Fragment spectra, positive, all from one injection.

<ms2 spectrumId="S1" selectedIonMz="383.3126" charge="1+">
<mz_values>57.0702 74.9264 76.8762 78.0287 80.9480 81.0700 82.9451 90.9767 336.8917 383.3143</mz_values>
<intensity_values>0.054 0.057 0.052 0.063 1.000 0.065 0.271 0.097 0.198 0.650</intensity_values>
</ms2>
Fragments with one fitting formula: 81.0700 C6H9+, 57.0702 C4H9+. Elutes at 171 s.

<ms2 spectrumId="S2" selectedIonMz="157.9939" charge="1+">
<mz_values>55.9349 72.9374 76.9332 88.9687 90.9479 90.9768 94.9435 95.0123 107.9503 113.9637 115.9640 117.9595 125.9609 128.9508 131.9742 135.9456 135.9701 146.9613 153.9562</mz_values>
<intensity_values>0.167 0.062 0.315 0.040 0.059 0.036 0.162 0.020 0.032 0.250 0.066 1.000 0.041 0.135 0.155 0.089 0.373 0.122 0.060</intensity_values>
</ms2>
Likely inorganic or metal-containing ion. Elutes at 179 s.

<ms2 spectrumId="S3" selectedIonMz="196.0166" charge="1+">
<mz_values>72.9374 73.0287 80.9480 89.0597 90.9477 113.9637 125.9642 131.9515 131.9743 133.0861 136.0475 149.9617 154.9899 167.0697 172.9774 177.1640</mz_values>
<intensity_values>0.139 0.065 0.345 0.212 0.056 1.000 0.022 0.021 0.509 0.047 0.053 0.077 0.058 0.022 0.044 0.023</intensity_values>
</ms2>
Likely inorganic or metal-containing ion. Elutes at 317 s.

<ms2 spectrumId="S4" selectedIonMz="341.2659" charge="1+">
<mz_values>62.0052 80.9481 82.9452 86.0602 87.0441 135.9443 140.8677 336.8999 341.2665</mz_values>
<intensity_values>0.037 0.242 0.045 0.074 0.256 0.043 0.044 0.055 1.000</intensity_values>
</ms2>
The ion is C18H38NaO4+. Another ion of the same compound would help confirm this. Elutes at 329 s.

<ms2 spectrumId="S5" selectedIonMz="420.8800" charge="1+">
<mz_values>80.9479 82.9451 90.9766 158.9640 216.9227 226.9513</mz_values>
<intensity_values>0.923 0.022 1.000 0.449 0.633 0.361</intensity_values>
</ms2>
Likely inorganic or metal-containing ion. Elutes at 349 s.

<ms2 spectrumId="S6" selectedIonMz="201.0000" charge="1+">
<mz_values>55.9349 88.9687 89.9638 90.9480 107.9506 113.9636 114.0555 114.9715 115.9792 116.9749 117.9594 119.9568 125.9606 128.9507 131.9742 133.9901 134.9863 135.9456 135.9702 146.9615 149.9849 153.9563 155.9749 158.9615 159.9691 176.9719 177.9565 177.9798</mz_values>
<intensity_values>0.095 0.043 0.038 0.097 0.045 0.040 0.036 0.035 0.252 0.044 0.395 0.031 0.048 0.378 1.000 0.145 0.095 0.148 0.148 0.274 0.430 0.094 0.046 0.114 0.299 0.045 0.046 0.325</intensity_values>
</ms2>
Likely inorganic or metal-containing ion. Elutes at 179 s.

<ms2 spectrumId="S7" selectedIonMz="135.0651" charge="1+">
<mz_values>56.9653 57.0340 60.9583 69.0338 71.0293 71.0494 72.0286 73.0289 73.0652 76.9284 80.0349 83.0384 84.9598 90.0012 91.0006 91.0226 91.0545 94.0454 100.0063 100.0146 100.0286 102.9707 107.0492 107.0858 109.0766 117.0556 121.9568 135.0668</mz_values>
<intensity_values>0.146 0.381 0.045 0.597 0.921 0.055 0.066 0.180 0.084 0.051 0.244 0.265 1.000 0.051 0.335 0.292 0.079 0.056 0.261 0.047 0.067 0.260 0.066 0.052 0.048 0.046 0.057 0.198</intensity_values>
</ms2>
The ion is C5H11O4+. Some main peaks are unassigned, so the spectrum may be mixed. Elutes at 196 s.

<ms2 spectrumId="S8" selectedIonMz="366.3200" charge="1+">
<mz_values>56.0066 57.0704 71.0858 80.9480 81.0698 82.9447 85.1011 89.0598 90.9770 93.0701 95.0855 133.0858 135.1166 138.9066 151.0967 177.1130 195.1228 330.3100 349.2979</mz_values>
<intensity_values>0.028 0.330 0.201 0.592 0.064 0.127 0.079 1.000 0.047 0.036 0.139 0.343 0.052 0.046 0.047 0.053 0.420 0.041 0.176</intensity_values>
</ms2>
[M+NH4]+ of C19H40O5; a weak lead is 2-[2-[2-(2-undecoxyethoxy)ethoxy]ethoxy]ethanol, CCCCCCCCCCCOCCOCCOCCOCCO or something close to it. Elutes at 321 s.
Candidates for C19H40O5 [M+NH4]+, with the chance of each: 2-[2-[2-(2-undecoxyethoxy)ethoxy]ethoxy]ethanol, CCCCCCCCCCCOCCOCCOCCOCCO, p=0.30 | 2-[2-[2-[2-(9-methyldecoxy)ethoxy]ethoxy]ethoxy]ethanol, CC(C)CCCCCCCCOCCOCCOCCOCCO, p=0.04 | something else, p=0.66
Peaks: 57.0704 = C4H9+ | 71.0858 = C5H11+ | 81.0698 = C6H9+ | 85.1011 = C6H13+ | 95.0855 = C7H11+ | 135.1166 = C10H15+ | 151.0967 = C6H15O4+ | 195.1228 = C8H19O5+

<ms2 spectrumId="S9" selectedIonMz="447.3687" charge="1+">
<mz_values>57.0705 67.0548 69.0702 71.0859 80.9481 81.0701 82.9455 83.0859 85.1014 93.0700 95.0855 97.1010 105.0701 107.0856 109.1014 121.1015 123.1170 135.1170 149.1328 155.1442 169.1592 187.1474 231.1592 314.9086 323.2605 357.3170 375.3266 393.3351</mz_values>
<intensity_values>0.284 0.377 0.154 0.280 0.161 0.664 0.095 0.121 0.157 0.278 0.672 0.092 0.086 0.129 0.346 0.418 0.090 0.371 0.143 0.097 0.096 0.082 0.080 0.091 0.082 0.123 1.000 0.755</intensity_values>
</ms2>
Candidate ion formulas, none certain: C25H51O6+ (score 0.77, explains 93%). The first would be C25H50O6 as [M+H]+. Under C25H51O6+: assigned ions: 393.3351 C25H45O3+, 375.3266 C25H43O2+, 357.3170 C25H41O+, 231.1592 C12H23O4+, 187.1474 C14H19+, 169.1592 C11H21O+, 149.1328 C11H17+, 135.1170 C10H15+, 123.1170 C9H15+, 121.1015 C9H13+, 109.1014 C8H13+, 107.0856 C8H11+, 105.0701 C8H9+, 97.1010 C7H13+, 95.0855 C7H11+, 93.0700 C7H9+, 85.1014 C6H13+, 83.0859 C6H11+, 81.0701 C6H9+, 71.0859 C5H11+, 69.0702 C5H9+, 67.0548 C5H7+, 57.0705 C4H9+. Elutes at 299 s.

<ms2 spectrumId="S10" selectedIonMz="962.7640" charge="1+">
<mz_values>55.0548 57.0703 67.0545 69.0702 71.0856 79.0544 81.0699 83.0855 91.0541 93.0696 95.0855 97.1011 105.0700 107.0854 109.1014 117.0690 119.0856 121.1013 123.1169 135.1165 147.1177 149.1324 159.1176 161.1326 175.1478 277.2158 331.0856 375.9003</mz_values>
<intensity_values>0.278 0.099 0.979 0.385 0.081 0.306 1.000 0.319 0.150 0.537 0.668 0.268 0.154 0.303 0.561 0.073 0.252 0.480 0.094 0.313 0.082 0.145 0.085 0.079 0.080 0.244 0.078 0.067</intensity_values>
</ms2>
Fragments with one fitting formula: 161.1326 C12H17+, 159.1176 C12H15+, 149.1324 C11H17+, 135.1165 C10H15+, 123.1169 C9H15+, 121.1013 C9H13+, 119.0856 C9H11+, 109.1014 C8H13+, 107.0854 C8H11+, 105.0700 C8H9+, 97.1011 C7H13+, 95.0855 C7H11+, 93.0696 C7H9+, 91.0541 C7H7+, 83.0855 C6H11+, 81.0699 C6H9+, 79.0544 C6H7+, 71.0856 C5H11+, 69.0702 C5H9+, 67.0545 C5H7+, 57.0703 C4H9+, 55.0548 C4H7+. Elutes at 340 s.

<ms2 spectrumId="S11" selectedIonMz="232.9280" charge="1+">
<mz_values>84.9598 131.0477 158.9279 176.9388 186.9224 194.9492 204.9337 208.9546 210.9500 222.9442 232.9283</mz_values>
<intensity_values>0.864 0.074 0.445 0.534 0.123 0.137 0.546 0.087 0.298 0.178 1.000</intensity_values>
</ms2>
Likely inorganic or metal-containing ion. Elutes at 234 s.

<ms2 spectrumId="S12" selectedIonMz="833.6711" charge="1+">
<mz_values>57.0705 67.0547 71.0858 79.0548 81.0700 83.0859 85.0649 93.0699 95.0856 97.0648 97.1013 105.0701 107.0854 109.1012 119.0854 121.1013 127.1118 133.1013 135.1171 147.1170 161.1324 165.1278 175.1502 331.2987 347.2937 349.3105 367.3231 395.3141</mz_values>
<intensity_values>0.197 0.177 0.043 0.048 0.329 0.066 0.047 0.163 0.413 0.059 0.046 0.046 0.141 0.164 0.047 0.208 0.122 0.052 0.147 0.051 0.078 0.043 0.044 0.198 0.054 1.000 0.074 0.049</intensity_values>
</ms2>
Fragments with one fitting formula: 161.1324 C12H17+, 147.1170 C11H15+, 135.1171 C10H15+, 133.1013 C10H13+, 127.1118 C8H15O+, 121.1013 C9H13+, 109.1012 C8H13+, 107.0854 C8H11+, 97.0648 C6H9O+, 95.0856 C7H11+, 93.0699 C7H9+, 83.0859 C6H11+, 81.0700 C6H9+, 67.0547 C5H7+, 57.0705 C4H9+. Elutes at 323 s.

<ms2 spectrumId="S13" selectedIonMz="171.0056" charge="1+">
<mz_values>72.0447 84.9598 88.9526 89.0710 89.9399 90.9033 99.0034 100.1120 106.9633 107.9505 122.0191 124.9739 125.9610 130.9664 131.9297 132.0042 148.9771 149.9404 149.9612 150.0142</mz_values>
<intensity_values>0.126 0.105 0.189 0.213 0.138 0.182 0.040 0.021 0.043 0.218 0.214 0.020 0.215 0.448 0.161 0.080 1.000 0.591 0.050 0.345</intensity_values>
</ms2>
Likely inorganic or metal-containing ion. Elutes at 226 s.

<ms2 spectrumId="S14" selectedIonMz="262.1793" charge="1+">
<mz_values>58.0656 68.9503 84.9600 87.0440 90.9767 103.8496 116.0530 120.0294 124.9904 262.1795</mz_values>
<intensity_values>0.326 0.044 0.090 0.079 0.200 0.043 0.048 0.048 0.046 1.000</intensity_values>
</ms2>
Fragments with one fitting formula: 87.0440 C4H7O2+, 58.0656 C3H8N+. Elutes at 258 s.

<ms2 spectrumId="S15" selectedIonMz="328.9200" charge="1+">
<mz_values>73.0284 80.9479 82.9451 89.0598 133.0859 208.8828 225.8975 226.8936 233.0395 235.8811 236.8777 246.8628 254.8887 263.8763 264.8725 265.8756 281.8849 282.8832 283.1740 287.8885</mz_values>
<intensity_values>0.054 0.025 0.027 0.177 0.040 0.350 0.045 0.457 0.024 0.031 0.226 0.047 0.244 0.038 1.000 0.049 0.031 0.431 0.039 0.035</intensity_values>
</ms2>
Likely inorganic or metal-containing ion. Elutes at 179 s.

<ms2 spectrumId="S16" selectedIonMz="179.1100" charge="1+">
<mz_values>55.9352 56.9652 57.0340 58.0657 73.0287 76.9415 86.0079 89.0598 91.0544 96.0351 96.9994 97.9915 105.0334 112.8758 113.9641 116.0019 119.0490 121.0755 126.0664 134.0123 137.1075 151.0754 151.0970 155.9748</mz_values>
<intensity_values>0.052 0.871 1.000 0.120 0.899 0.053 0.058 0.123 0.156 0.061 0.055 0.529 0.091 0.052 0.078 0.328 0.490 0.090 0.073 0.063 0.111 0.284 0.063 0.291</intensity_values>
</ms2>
Fragments with one fitting formula: 89.0598 C4H9O2+. Elutes at 293 s.

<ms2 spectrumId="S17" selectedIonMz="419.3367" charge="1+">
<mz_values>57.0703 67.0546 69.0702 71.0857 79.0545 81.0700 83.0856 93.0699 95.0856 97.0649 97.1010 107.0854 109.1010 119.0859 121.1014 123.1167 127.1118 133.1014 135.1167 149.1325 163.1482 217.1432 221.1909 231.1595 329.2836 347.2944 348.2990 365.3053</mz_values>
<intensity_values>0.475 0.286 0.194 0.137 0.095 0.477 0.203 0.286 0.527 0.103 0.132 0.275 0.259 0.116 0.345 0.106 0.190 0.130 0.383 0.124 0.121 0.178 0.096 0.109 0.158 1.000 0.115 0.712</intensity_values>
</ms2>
C23H47O6+; most likely C23H46O6 as [M+H]+. No structure assigned. A better scan would help confirm this. Elutes at 288 s.
Candidates for C23H46O6 [M+H]+, with the chance of each: 9,10,12,13-tetrahydroxytricosanoic acid, CCCCCCCCCCC(O)C(O)CC(O)C(O)CCCCCCCC(=O)O, p=0.09 | CCCCCCCC(O)C(O)CCC(O)C(O)CCCCCCCCCC(=O)O (in silico), p=0.05 | something else, p=0.86
Peaks: 57.0703 = C4H9+ | 67.0546 = C5H7+ | 69.0702 = C5H9+ | 71.0857 = C5H11+ | 79.0545 = C6H7+ | 81.0700 = C6H9+ | 83.0856 = C6H11+ | 93.0699 = C7H9+ | 95.0856 = C7H11+ | 97.0649 = C6H9O+ | 97.1010 = C7H13+ | 107.0854 = C8H11+ | 109.1010 = C8H13+ | 119.0859 = C9H11+ | 121.1014 = C9H13+ | 123.1167 = C9H15+ | 127.1118 = C8H15O+ | 133.1014 = C10H13+ | 135.1167 = C10H15+ | 149.1325 = C11H17+ | 163.1482 = C12H19+ | 217.1432 = C11H21O4+ | 221.1909 = C15H25O+ | 231.1595 = C12H23O4+ | 329.2836 = C23H37O+ | 347.2944 = C23H39O2+ | 365.3053 = C23H41O3+

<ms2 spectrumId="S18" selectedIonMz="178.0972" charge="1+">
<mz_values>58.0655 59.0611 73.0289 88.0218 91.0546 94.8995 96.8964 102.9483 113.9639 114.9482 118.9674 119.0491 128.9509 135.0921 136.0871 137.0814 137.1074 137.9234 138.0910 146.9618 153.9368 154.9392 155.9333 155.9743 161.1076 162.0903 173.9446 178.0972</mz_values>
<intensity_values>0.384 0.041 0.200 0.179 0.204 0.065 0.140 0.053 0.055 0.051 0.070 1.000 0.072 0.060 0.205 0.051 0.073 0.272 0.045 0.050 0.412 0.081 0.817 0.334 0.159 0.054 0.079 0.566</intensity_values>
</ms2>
Tentative composition C9H12N3O+. The call may need more than this one scan. Elutes at 352 s.

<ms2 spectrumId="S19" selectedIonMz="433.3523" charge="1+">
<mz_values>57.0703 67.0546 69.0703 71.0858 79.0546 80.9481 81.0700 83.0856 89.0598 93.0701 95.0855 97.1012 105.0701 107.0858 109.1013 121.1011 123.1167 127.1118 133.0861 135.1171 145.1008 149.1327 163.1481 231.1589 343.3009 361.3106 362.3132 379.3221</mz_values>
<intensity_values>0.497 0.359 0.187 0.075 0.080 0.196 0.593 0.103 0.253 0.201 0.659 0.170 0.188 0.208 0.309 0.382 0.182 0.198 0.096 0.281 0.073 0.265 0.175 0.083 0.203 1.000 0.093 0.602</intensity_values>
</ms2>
C24H49O6+; most likely C24H48O6 as [M+H]+. No structure assigned. Elutes at 291 s.
Candidates for C24H48O6 [M+H]+, with the chance of each: CCCCCCCC(O)C(O)CCC(O)C(O)CCCCCCCCCCC(=O)O (in silico), p=0.06 | Tetrasclerol F, CCCCCCCCCC(O)C(O)CCC(O)C(O)CCCCCCCCC(=O)O, p=0.04 | something else, p=0.90
Peaks: 57.0703 = C4H9+ | 67.0546 = C5H7+ | 69.0703 = C5H9+ | 71.0858 = C5H11+ | 79.0546 = C6H7+ | 81.0700 = C6H9+ | 83.0856 = C6H11+ | 93.0701 = C7H9+ | 95.0855 = C7H11+ | 97.1012 = C7H13+ | 105.0701 = C8H9+ | 107.0858 = C8H11+ | 109.1013 = C8H13+ | 121.1011 = C9H13+ | 123.1167 = C9H15+ | 127.1118 = C8H15O+ | 135.1171 = C10H15+ | 145.1008 = C11H13+ | 149.1327 = C11H17+ | 163.1481 = C12H19+ | 231.1589 = C12H23O4+ | 343.3009 = C24H39O+ | 361.3106 = C24H41O2+ | 379.3221 = C24H43O3+

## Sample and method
Instrument: Q Exactive
Study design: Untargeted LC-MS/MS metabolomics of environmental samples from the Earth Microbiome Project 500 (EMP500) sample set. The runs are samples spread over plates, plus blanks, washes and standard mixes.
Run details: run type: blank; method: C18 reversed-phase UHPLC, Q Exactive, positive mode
Title: EMP 500 Metabolomics
Tags: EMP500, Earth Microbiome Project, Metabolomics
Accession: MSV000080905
